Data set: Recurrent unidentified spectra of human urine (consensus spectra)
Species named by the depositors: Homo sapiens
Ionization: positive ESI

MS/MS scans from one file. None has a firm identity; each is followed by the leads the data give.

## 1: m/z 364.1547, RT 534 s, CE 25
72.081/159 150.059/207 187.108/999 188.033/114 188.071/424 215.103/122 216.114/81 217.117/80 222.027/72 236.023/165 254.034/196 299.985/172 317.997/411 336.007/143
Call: Low-mass fragments fit 72.081 C4H10N+.

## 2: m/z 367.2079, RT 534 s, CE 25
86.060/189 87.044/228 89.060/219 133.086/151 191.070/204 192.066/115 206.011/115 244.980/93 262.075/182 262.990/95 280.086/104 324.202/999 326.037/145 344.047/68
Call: Tentative formulas, best first: C15H31N2O8+ 0.20. Neutral losses: HNCO to 324.202. Low-mass fragments fit 133.086 C6H13O3+, 89.060 C4H9O2+, 87.044 C4H7O2+, 86.060 C4H8NO+. Possible markers: 133.086 (polyethylene glycol unit), 89.060 (polyethylene glycol unit).

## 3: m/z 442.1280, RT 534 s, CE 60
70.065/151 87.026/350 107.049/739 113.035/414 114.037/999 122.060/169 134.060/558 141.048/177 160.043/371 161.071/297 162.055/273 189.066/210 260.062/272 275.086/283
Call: Tentative formulas, best first: C18H24N3O8S+ 0.72. If right, neutral C18H23N3O8S, [M+H]+. Under C18H24N3O8S+: fragment formulas: 275.086 C14H15N2O2S+, 189.066 C10H9N2O2+, 162.055 C9H8NO2+, 161.071 C9H9N2O+, 160.043 C6H10NO2S+, 141.048 C6H9N2S+, 134.060 C8H8NO+, 122.060 C7H8NO+, 114.037 C5H8NS+, 113.035 C4H5N2O2+, 107.049 C7H7O+, 87.026 C4H7S+, 70.065 C4H8N+.
